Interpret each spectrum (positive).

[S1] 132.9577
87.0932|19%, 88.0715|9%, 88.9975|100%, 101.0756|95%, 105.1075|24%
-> Reads as inorganic or metal-containing ion. This scan alone may not settle the call. It comes off at 9.1 min.

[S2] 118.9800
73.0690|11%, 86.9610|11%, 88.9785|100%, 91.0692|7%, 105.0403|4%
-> Reads as inorganic or metal-containing ion. This scan alone may not settle the call. It comes off at 9.2 min.

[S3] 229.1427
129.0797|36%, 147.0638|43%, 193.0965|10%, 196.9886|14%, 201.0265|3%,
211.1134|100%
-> Ion formula C12H21O4+; adduct and structure open. This scan alone may not settle the call. Much of the strong signal is not assigned to this ion. It comes off at 9.3 min.

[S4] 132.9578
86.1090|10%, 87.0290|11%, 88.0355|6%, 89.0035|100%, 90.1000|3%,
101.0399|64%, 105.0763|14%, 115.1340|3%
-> Reads as inorganic or metal-containing ion. This scan alone may not settle the call. It comes off at 9.5 min.

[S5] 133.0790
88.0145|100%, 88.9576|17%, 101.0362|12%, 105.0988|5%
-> Best ion formula, uncertain: C5H13N2S+. This scan alone may not settle the call. Much of the strong signal is not assigned to this ion. It comes off at 9.6 min.

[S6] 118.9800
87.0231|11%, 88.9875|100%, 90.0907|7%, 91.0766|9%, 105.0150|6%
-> Reads as inorganic or metal-containing ion. This scan alone may not settle the call. It comes off at 9.8 min.

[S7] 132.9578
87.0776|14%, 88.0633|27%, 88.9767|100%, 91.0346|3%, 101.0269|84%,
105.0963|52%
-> Reads as inorganic or metal-containing ion. This scan alone may not settle the call. It comes off at 10.1 min.

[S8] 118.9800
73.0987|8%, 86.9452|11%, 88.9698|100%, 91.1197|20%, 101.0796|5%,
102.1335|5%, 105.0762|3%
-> Reads as inorganic or metal-containing ion. It comes off at 10.1 min.

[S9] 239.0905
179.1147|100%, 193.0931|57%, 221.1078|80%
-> Best ion formula, uncertain: C12H15O5+. This scan alone may not settle the call. Much of the strong signal is not assigned to this ion. It comes off at 10.2 min.

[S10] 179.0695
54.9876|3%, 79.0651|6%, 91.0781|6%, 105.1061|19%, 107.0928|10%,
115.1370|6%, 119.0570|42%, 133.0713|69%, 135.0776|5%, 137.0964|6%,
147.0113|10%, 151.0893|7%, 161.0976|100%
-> Best ion formula, uncertain: C10H11O3+. This scan alone may not settle the call. Much of the strong signal is not assigned to this ion. It comes off at 10.2 min.

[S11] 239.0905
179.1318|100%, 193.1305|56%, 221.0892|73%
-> Best ion formula, uncertain: C12H15O5+. This scan alone may not settle the call. Much of the strong signal is not assigned to this ion. It comes off at 10.2 min.

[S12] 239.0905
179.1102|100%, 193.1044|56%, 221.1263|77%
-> Best ion formula, uncertain: C12H15O5+. This scan alone may not settle the call. Much of the strong signal is not assigned to this ion. It comes off at 10.3 min.

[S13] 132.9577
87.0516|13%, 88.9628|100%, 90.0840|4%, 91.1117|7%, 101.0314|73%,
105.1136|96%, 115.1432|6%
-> Reads as inorganic or metal-containing ion. This scan alone may not settle the call. It comes off at 10.4 min.

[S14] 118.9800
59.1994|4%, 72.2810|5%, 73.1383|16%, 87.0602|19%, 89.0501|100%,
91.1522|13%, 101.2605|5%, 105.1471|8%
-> Reads as inorganic or metal-containing ion. This scan alone may not settle the call. It comes off at 10.4 min.

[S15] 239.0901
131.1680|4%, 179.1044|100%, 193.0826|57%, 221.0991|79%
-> Best ion formula, uncertain: C12H15O5+. This scan alone may not settle the call. Much of the strong signal is not assigned to this ion. It comes off at 10.4 min.

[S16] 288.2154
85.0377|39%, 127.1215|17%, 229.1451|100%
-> Best ion formula, uncertain: C15H30NO4+. This scan alone may not settle the call. It comes off at 10.4 min.
Peak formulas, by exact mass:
  229.1451 = C12H21O4+ (loss of C3H9N)

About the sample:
Sample origin: Homo sapiens
MS platform: LTQ Orbitrap Velos (Thermo Scientific)
Study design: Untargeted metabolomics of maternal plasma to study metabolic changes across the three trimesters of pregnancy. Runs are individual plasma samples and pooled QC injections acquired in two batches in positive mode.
Run details: material: maternal plasma
Study: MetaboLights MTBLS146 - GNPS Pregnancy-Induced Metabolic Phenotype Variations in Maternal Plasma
Keywords: Homo sapiens
MassIVE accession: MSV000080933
